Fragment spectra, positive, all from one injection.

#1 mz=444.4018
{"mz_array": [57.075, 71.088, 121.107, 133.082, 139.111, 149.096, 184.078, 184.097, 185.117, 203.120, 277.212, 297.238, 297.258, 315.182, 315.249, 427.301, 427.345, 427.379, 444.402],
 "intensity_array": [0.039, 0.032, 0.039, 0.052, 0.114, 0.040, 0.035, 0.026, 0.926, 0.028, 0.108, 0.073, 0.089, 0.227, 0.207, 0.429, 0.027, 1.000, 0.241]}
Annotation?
Likely formula C26H50O4 ([M+NH4]+, ion C26H54NO4+). Likely class: Fatty Acyls. This scan alone may not settle the call. (p = 0.93). RT = 344 s.
Candidates for C26H50O4 [M+NH4]+, with the chance of each: Dioctyl sebacate, CCCCCCCCOC(=O)CCCCCCCCC(=O)OCCCCCCCC, p=30%; bis(6-methylheptyl) decanedioate, CC(C)CCCCCOC(=O)CCCCCCCCC(=O)OCCCCCC(C)C, p=6%; other, p=64%

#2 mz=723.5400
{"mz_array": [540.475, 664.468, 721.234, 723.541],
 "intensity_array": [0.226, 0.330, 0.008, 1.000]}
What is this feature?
Tentatively the lipid SM 34:2;O2 (C39H77N2O6P, [M+Na]+). (p = 0.55). RT = 314 s

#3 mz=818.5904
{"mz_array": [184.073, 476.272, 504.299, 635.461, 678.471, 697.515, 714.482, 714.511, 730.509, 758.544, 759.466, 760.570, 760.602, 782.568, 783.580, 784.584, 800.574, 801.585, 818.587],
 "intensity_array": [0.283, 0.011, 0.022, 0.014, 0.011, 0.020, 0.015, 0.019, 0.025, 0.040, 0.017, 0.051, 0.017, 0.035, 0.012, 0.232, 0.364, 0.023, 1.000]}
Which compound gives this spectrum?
Peaks explained: 782.568 C44H81NO8P+, 714.511 C39H73NO8P+, 184.073 C5H15NO4P+. Ion formula probably C44H85NO10P+. RT = 309 s

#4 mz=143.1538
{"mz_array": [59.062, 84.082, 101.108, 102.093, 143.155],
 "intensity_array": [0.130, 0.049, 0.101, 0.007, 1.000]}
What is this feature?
Peaks explained: 101.108 C5H13N2+, 84.082 C5H10N+. Likely formula C8H18N2 ([M+H]+, ion C8H19N2+). Likely class: Organonitrogen compounds. (p = 0.87). RT = 290 s.
Candidates for C8H18N2 [M+H]+, with the chance of each: N,N'-di(propan-2-yl)ethene-1,2-diamine, CC(C)NC=CNC(C)C, p=6%; N,N'-di(propan-2-yl)ethanimidamide, CC(=NC(C)C)NC(C)C, p=6%; other, p=88%

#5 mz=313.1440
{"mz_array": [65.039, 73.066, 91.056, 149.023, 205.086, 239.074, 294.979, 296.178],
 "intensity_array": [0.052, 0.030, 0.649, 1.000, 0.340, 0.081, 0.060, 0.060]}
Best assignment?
Fragments: 205.086 C12H13O3+, 149.023 C8H5O3+, 65.039 C5H5+. Likely Benzyl butyl phthalate, CCCCOC(=O)c1ccccc1C(=O)OCc1ccccc1 or a close isomer (C19H20O4, [M+H]+). Likely class: Benzene and substituted derivatives. (p = 0.81). RT = 287 s.
Candidates for C19H20O4 [M+H]+, with the chance of each: Benzyl butyl phthalate, CCCCOC(=O)c1ccccc1C(=O)OCc1ccccc1, p=45%; other, p=55%

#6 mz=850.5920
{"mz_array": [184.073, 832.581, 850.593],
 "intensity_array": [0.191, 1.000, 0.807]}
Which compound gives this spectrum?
Fragments: 832.581 C48H83NO8P+, 184.073 C5H15NO4P+. Probably PC 40:6;O, C48H84NO9P, as [M+H]+. (p = 0.86). RT = 307 s

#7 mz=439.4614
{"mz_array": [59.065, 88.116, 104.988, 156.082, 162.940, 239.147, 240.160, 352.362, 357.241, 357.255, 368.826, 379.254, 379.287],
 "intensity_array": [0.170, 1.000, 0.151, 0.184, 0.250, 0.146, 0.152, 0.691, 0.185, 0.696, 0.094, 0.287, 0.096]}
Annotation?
Composition C28H59N2O+; not identified further. This scan alone may not settle the call. RT = 308 s

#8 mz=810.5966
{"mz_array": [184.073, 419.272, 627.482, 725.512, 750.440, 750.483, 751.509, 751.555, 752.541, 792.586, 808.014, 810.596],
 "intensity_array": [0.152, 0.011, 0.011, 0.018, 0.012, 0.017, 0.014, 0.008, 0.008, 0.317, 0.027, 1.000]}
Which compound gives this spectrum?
Probably PC 36:1, C44H86NO8P, as [M+Na]+. Another ion of the same compound would help confirm this. (p = 0.78). RT = 299 s

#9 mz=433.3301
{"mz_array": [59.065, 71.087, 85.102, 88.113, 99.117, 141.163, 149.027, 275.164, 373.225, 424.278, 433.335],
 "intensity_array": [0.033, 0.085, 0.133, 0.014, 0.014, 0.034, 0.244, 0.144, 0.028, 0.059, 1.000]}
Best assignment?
Composition C27H45O4+; not identified further. This scan alone may not settle the call. RT = 303 s

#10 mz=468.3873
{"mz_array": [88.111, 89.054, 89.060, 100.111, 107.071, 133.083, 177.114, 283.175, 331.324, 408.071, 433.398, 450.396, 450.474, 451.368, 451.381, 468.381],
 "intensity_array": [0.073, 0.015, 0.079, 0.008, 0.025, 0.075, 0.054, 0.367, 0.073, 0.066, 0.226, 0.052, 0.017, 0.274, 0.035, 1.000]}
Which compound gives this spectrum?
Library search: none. No confident formula. Small ions: 107.071 C4H11O3+, 89.060 C4H9O2+, 88.111 C5H14N+. RT = 297 s

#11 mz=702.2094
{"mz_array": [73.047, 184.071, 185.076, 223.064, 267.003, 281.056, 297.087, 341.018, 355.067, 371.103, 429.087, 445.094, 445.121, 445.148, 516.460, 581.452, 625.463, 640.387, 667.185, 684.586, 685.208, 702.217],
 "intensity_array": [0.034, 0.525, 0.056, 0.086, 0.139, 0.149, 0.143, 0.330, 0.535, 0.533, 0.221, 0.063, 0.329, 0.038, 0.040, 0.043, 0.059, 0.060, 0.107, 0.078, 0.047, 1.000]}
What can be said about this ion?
Reads as siloxane background ion. (p = 0.95). RT = 289 s

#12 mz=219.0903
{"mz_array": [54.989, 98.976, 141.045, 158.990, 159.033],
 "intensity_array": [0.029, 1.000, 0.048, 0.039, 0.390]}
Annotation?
Reads as metal adduct ion. (p = 0.71). RT = 295 s

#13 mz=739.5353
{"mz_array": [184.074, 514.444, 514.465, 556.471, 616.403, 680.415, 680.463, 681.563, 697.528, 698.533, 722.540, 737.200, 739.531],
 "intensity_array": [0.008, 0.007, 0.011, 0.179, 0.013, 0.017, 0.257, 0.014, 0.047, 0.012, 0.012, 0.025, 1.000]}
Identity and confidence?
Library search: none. Ranked ion formulas (unconfirmed): C41H76N2O7P+ (score 0.12, explains 76%). Losses from the precursor: C2H2O to 697.528, C3H9N to 680.463. RT = 304 s

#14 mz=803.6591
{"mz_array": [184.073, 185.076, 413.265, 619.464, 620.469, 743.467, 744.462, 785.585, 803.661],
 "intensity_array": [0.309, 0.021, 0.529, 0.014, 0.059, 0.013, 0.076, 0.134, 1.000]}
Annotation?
Fragments: 620.469 C33H67NO7P+, 184.073 C5H15NO4P+. Ion formula probably C45H92N2O7P+. RT = 328 s

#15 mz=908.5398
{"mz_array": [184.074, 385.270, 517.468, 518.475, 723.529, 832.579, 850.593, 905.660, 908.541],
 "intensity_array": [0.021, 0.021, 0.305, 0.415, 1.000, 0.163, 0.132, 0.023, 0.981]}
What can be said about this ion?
Probably PS 46:12, C52H78NO10P, as [M+H]+. (p = 0.72). RT = 304 s

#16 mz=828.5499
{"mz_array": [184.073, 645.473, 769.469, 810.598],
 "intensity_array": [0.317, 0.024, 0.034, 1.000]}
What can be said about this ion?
Ion formula probably C48H79NO8P+. RT = 330 s

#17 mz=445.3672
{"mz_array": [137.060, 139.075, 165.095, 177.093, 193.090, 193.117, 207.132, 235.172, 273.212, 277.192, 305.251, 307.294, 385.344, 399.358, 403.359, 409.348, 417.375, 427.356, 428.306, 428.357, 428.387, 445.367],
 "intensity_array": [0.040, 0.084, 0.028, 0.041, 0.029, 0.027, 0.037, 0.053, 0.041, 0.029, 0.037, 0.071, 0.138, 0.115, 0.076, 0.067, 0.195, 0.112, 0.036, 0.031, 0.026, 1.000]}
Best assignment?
Composition C29H49O3+; not identified further. This scan alone may not settle the call. RT = 295 s

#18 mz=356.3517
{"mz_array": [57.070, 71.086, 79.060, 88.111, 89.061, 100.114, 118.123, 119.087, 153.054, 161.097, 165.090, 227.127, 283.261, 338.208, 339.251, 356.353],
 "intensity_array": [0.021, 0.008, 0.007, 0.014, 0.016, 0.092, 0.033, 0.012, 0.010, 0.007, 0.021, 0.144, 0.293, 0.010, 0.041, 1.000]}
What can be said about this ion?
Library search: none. No confident formula. Small ions: 118.123 C6H16NO+, 57.070 C4H9+. RT = 307 s

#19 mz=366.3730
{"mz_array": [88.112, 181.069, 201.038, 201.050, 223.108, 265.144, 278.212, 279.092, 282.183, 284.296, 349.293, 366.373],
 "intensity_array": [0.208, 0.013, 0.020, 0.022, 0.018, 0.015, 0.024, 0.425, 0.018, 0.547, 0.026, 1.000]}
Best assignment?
Fragment formulas: 284.296 C18H38NO+, 88.112 C5H14N+. Tentatively N-cyclohexyloctadecanamide, CCCCCCCCCCCCCCCCCC(=O)NC1CCCCC1 or a related isomer (C24H47NO, [M+H]+). (p = 0.51). RT = 302 s.
Candidates for C24H47NO [M+H]+, with the chance of each: N-cyclohexyloctadecanamide, CCCCCCCCCCCCCCCCCC(=O)NC1CCCCC1, p=51%; amylamine-C19:1, CCCCCCCCC=CCCCCCCCCC(=O)NCCCCC, p=5%; other, p=44%

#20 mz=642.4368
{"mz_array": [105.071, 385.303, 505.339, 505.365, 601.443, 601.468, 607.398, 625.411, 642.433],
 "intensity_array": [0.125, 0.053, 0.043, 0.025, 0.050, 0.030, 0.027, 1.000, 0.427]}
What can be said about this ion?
Ion formula probably C38H60NO7+. (p = 0.51). RT = 298 s.
Candidates for C38H56O7 [M+NH4]+, with the chance of each: CCCCCCCCCCCCCCCC(=O)OCC(O)C1OC(c2ccc(C)cc2)OC2COC(c3ccc(C)cc3)OC21 (in silico), p=10%; other, p=90%

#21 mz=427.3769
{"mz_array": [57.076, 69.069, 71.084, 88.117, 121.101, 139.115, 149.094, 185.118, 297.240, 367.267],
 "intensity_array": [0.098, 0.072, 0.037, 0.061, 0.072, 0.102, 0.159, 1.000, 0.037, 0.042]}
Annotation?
Likely formula C26H50O4 ([M+H]+, ion C26H51O4+). This scan alone may not settle the call. (p = 0.93). RT = 331 s.
Candidates for C26H50O4 [M+H]+, with the chance of each: Dioctyl sebacate, CCCCCCCCOC(=O)CCCCCCCCC(=O)OCCCCCCCC, p=30%; bis (2ethylhexyl) sebacate, CCCCC(CC)COC(=O)CCCCCCCCC(=O)OCC(CC)CCCC, p=13%; bis(6-methylheptyl) decanedioate, CC(C)CCCCCOC(=O)CCCCCCCCC(=O)OCCCCCC(C)C, p=4%; other, p=53%

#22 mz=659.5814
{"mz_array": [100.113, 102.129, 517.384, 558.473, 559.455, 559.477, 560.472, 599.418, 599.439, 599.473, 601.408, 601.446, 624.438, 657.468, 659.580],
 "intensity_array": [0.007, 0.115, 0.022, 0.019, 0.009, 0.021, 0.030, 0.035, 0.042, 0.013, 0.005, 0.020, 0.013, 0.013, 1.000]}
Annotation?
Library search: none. No confident formula. Small ions: 102.129 C6H16N+, 100.113 C6H14N+. RT = 296 s

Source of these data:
Run type: pooled QC
Study: Metabolomics Workbench ST000672 - GNPS - Diabetic Microvascular Plasma/Tissue Comparison (part II)
Tags: Metabolomics Workbench, ST000672, MS analysis
